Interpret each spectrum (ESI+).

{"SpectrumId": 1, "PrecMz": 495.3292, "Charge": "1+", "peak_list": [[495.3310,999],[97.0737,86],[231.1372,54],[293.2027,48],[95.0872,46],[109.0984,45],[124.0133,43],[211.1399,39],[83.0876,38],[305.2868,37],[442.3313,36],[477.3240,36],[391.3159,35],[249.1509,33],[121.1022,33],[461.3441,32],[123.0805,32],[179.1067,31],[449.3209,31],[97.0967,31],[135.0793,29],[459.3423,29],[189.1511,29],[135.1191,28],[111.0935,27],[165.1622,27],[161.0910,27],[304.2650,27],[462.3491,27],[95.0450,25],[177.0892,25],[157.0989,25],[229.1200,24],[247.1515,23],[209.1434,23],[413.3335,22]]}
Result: Tentative composition C28H47O7+. Elutes at 42.0 min.

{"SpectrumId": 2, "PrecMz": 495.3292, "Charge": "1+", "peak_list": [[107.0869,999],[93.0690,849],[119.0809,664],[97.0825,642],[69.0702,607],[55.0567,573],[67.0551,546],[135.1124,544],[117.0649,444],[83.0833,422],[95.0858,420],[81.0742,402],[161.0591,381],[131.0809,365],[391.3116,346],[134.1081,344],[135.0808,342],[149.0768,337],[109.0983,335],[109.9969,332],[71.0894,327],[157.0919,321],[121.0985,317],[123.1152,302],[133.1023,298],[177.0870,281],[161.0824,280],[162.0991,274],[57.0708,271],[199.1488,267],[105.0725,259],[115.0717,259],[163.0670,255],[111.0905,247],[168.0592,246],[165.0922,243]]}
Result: Tentative composition C28H47O7+. Much of the strong signal is not assigned to this ion. Elutes at 42.1 min.

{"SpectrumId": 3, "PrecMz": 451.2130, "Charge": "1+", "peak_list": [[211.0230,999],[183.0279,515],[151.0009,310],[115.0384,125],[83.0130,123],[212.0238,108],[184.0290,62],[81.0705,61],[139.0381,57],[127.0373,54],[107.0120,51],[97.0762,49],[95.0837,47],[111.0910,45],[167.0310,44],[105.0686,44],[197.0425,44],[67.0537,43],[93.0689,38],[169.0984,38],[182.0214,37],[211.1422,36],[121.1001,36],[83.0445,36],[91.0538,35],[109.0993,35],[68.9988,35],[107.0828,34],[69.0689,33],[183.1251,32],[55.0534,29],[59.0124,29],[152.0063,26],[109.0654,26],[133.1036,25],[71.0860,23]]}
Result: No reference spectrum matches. No confident formula. Small ions: 115.0384 C5H7O3+, 83.0130 C4H3O2+, 81.0705 C6H9+. Elutes at 41.8 min.

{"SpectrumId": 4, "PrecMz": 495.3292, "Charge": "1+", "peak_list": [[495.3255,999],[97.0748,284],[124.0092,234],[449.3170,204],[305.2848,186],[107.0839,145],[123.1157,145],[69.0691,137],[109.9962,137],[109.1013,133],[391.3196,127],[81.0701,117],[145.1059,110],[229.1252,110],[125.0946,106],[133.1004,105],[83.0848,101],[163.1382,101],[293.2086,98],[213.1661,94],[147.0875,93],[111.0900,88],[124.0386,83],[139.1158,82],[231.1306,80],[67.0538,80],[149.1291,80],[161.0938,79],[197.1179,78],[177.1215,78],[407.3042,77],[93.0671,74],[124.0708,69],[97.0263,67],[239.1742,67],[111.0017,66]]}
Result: Tentative composition C28H47O7+. Elutes at 42.0 min.

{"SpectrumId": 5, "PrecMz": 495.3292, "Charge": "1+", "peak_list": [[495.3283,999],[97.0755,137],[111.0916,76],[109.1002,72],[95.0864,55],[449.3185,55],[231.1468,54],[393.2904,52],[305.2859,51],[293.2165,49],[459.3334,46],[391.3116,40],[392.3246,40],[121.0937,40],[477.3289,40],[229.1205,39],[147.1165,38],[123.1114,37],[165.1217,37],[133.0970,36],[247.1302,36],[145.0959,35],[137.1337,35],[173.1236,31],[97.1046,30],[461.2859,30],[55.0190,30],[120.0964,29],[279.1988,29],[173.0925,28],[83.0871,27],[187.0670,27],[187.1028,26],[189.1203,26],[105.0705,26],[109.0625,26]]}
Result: Tentative composition C28H47O7+. A better scan would help confirm this. Elutes at 42.1 min.

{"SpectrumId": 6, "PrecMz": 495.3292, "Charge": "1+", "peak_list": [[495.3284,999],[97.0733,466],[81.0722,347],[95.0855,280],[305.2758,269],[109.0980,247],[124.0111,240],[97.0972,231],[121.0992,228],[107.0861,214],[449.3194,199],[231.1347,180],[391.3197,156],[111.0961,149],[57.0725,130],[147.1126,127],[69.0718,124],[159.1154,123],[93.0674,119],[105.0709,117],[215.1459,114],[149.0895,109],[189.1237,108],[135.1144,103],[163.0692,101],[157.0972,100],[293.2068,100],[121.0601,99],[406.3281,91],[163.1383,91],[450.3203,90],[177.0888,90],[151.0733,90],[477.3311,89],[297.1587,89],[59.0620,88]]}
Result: Tentative composition C28H47O7+. Much of the strong signal is not assigned to this ion. Elutes at 42.1 min.

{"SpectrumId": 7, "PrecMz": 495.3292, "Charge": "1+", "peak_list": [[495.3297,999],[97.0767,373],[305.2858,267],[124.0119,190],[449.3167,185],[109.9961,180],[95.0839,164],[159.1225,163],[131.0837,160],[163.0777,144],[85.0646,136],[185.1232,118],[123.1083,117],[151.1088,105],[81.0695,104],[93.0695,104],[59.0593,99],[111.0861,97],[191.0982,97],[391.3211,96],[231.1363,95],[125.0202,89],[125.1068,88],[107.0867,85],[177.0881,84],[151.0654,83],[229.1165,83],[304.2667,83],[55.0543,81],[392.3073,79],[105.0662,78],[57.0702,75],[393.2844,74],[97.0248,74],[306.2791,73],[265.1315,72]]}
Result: Tentative composition C28H47O7+. A better scan would help confirm this. Elutes at 42.1 min.

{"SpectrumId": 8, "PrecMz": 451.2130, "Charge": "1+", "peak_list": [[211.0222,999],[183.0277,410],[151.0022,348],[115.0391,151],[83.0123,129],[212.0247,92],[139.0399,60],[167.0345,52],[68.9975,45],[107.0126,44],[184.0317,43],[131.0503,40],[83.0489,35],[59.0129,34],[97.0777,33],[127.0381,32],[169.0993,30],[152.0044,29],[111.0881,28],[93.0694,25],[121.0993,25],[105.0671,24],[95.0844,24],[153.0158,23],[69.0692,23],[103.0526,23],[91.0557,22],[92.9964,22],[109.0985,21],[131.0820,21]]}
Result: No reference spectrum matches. No confident formula. Small ions: 115.0391 C5H7O3+, 83.0123 C4H3O2+. Elutes at 41.9 min.

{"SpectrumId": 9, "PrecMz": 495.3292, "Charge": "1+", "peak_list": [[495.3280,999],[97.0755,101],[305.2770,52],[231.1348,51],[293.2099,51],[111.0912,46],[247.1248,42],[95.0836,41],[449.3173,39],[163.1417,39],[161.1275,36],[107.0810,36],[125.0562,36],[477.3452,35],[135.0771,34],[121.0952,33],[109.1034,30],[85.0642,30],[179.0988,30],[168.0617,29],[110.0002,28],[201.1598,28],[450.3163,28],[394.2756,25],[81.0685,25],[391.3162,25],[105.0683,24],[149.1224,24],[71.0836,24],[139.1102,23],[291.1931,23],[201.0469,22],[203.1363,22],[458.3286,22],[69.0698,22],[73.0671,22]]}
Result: Tentative composition C28H47O7+. A better scan would help confirm this. Elutes at 42.1 min.

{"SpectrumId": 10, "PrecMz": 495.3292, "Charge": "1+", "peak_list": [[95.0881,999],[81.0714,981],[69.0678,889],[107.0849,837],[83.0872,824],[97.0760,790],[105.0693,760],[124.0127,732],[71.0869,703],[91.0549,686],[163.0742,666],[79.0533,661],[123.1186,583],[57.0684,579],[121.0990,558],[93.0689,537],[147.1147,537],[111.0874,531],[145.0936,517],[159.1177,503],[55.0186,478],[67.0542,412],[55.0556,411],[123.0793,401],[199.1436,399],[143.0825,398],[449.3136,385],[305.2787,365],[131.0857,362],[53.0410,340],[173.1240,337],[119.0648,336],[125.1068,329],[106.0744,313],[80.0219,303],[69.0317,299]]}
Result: Tentative composition C28H47O7+. Much of the strong signal is not assigned to this ion. Elutes at 42.0 min.

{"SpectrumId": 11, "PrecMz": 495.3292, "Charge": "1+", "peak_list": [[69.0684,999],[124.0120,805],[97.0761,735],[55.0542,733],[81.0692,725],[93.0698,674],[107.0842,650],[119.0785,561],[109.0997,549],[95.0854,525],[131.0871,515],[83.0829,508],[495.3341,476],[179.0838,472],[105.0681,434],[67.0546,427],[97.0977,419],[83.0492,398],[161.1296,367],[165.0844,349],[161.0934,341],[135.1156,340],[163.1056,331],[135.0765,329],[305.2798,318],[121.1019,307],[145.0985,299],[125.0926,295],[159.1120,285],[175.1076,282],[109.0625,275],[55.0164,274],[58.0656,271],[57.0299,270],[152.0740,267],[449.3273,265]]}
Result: Tentative composition C28H47O7+. Elutes at 42.1 min.

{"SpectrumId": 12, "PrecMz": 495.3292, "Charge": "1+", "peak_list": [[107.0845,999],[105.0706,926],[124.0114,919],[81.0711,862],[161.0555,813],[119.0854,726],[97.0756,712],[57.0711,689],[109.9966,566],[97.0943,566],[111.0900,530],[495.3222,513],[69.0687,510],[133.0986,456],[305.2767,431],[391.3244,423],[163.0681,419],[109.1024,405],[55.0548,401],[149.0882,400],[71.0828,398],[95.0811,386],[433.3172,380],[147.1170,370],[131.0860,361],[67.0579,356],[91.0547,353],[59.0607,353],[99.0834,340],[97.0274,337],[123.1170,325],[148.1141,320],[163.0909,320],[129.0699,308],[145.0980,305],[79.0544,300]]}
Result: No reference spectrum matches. No confident formula. Small ions: 147.1170 C11H15+, 131.0860 C10H11+, 129.0699 C10H9+, 123.1170 C9H15+, 119.0854 C9H11+, 107.0845 C8H11+, 105.0706 C8H9+, 97.0756 C5H9N2+, 91.0547 C7H7+, 79.0544 C6H7+, 69.0687 C5H9+, 59.0607 C2H7N2+, 55.0548 C4H7+. Possible markers: 91.0547 (benzyl or tropylium). Elutes at 42.1 min.

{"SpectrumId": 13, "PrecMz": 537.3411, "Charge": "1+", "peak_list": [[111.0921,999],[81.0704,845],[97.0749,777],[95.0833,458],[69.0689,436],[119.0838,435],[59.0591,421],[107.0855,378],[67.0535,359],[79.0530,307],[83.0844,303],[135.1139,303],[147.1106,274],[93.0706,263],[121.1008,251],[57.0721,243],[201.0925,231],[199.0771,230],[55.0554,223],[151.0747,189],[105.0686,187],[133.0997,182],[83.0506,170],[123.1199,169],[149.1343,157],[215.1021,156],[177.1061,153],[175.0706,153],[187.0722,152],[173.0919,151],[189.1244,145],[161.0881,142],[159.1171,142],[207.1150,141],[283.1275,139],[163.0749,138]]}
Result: Tentative composition C30H49O8+. Elutes at 41.7 min.

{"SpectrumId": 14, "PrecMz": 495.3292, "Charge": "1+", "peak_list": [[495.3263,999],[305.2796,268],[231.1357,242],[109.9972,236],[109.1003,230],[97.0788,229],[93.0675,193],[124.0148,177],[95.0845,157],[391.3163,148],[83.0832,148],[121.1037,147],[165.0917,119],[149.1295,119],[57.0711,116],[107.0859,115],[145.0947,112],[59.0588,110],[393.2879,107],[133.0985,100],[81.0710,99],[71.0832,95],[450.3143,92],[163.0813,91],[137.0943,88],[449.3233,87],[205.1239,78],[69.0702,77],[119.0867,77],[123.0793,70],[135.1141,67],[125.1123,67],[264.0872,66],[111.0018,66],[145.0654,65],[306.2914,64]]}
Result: Tentative composition C28H47O7+. Elutes at 42.1 min.

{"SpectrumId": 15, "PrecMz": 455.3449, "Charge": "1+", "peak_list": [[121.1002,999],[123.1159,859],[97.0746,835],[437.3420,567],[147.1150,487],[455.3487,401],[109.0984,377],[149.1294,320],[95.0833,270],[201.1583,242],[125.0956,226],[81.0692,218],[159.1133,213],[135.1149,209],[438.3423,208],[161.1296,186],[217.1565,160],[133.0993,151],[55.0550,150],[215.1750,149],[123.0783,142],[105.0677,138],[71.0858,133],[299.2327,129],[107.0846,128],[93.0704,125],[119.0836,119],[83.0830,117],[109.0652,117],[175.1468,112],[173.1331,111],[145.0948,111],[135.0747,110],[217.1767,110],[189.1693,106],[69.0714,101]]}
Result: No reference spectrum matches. No confident formula. Small ions: 123.1159 C9H15+, 121.1002 C9H13+, 109.0652 C7H9O+, 107.0846 C8H11+, 93.0704 C7H9+, 81.0692 C6H9+, 71.0858 C5H11+, 55.0550 C4H7+. Elutes at 41.9 min.

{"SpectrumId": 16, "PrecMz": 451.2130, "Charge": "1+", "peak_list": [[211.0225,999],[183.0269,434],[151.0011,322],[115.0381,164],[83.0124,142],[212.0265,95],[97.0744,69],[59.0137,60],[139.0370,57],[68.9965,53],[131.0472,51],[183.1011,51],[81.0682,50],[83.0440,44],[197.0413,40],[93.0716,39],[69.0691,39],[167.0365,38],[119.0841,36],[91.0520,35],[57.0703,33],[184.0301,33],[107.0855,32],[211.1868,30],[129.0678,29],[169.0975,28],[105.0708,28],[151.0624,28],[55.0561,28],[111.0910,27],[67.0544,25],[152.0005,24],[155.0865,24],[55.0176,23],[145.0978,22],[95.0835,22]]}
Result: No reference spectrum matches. No confident formula. Small ions: 115.0381 C5H7O3+, 83.0124 C4H3O2+, 59.0137 C2H3O2+. Elutes at 41.8 min.

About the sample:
Sample origin: Sarcandra hainanensis
Mass spectrometer: 6520B Q-TOF LC/MS
Sample: material: plant extract
Project: UPLC-MS/MS data of Sarcandra hainanensis extract
